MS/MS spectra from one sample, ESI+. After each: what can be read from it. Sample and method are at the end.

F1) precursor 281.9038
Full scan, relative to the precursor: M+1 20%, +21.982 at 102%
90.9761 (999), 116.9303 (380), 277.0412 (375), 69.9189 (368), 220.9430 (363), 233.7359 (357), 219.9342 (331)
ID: Likely inorganic or metal-containing ion. Observed at 617 s. CE 35.

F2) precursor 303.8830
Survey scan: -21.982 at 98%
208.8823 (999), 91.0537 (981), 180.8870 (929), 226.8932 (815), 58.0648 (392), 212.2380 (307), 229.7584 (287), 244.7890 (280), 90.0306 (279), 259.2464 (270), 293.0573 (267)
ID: Likely inorganic or metal-containing ion. Observed at 617 s. CE 35.

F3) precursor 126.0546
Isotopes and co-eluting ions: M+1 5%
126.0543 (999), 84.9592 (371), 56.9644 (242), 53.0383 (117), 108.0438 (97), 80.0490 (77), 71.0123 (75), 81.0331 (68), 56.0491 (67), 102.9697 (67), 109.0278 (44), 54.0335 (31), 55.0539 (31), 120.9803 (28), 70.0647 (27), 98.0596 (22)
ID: Likely formula C6H7NO2 ([M+H]+, ion C6H8NO2+). Observed at 617 s. CE 35.

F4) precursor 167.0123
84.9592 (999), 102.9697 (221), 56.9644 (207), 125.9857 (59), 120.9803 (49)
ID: Likely inorganic or metal-containing ion. Observed at 617 s. CE 35.

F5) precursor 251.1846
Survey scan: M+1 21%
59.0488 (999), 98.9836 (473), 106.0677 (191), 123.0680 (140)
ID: Best ion formula, uncertain: C12H27O5+. This scan alone may not settle the call. Observed at 617 s. CE 35.
Peak assignments: 59.0488: C3H7O+ (loss of C9H20O4)
Chance of each structure for C12H26O5 [M+H]+: Tetrapropylene glycol, CC(O)COC(C)COC(C)COC(C)CO, p=29% | CC(O)COC(C)COCC(C)OCC(C)O, p=3% | not listed, p=68%

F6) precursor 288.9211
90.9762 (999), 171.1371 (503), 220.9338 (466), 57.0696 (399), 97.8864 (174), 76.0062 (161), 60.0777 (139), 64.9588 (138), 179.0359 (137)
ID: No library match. Formula: undetermined. Observed at 618 s. CE 35.

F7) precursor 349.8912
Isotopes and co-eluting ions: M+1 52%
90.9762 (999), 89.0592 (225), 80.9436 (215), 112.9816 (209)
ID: Likely inorganic or metal-containing ion. Observed at 618 s. CE 35.

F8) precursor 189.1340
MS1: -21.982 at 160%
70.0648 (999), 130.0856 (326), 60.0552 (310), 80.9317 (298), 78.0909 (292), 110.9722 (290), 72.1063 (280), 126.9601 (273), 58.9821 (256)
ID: Best ion formula, uncertain: C7H17N4O2+. Observed at 618 s. CE 35.

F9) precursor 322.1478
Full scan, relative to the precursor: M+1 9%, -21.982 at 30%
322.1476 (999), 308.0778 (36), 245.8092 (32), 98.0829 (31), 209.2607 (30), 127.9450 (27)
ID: Best ion formula, uncertain: C12H21N5NaO4+. This scan alone may not settle the call. Observed at 618 s. CE 35.

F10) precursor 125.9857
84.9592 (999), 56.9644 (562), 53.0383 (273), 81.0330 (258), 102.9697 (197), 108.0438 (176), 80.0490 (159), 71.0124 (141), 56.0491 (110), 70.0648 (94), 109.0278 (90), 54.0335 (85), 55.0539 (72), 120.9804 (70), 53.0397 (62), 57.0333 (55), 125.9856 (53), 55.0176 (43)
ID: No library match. Formula: undetermined. The spectrum may be mixed. Observed at 619 s. CE 35.

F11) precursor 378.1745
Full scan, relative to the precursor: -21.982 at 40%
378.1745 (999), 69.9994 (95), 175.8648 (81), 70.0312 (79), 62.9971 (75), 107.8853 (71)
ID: Best ion formula, uncertain: C15H25N5NaO5+. Another ion of the same compound would help confirm this. Observed at 619 s. CE 35.

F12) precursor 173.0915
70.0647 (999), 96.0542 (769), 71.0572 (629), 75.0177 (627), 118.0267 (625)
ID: Likely formula C7H12N2O3 ([M+H]+, ion C7H13N2O3+). The spectrum may be mixed. Observed at 619 s. CE 35.

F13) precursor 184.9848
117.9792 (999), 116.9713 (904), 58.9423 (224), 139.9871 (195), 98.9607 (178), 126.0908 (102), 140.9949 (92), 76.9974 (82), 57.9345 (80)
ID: Likely inorganic or metal-containing ion. Observed at 620 s. CE 35.

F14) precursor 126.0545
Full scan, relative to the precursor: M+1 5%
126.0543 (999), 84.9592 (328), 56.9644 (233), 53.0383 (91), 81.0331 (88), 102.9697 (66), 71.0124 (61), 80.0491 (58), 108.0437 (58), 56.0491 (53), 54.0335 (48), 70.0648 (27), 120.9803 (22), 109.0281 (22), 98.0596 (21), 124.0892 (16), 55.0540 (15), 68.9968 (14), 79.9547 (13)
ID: Likely formula C6H7NO2 ([M+H]+, ion C6H8NO2+). Observed at 620 s. CE 35.

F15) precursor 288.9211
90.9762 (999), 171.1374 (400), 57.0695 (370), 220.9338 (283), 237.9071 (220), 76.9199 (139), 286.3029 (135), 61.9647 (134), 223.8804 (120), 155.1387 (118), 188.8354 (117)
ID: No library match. Formula: undetermined. Observed at 621 s. CE 35.

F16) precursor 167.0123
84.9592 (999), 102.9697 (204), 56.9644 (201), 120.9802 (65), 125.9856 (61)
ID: Likely inorganic or metal-containing ion. Observed at 621 s. CE 35.

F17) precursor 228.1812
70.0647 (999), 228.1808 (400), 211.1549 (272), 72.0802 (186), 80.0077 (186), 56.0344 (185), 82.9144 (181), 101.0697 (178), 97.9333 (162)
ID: Likely formula C10H21N5O ([M+H]+, ion C10H22N5O+). The spectrum may be mixed. Observed at 622 s. CE 35.
Peak assignments: 70.0647: C4H8N+ (loss of C6H14N4O) | 72.0802: C4H10N+ (loss of C6H12N4O) | 101.0697: C4H9N2O+ (loss of C6H13N3) | 211.1549: C10H19N4O+ (loss of NH3) | 228.1808: precursor

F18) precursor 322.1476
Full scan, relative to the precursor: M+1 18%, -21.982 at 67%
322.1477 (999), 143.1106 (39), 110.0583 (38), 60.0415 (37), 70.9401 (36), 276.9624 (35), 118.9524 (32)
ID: Best ion formula, uncertain: C12H21N5NaO4+. This scan alone may not settle the call. Observed at 622 s. CE 35.

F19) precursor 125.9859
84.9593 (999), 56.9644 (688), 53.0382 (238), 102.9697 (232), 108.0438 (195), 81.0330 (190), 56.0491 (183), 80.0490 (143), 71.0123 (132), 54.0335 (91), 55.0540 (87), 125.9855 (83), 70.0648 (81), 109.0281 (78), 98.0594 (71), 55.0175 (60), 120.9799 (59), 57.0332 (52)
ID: Probably not a sample metabolite as such: calcium adduct ion, CaC3H4NO2+. The spectrum may be mixed. Observed at 622 s. CE 35.

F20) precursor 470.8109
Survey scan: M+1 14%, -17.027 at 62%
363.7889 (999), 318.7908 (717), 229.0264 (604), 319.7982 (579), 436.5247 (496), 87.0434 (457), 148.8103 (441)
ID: Likely inorganic or metal-containing ion. Observed at 622 s. CE 35.

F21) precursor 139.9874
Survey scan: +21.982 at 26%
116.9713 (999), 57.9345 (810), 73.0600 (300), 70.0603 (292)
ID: Likely inorganic or metal-containing ion. This scan alone may not settle the call. Observed at 622 s. CE 35.

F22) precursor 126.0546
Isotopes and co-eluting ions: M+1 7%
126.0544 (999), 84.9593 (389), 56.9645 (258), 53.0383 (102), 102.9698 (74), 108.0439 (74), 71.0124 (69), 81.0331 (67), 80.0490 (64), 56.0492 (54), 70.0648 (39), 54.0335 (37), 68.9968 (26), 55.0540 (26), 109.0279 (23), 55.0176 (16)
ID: Likely formula C6H7NO2 ([M+H]+, ion C6H8NO2+). Observed at 623 s. CE 35.

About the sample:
Organism or sample type: Homo sapiens
MS platform: Obitrap ID-X Tribrid
This injection: decomposition stage: Fresh; material: tibial bone; clinical group: deceased body donor; time: 2-10 days (fresh, pre-placement); method: HILIC, positive ESI, metabolomics
Study: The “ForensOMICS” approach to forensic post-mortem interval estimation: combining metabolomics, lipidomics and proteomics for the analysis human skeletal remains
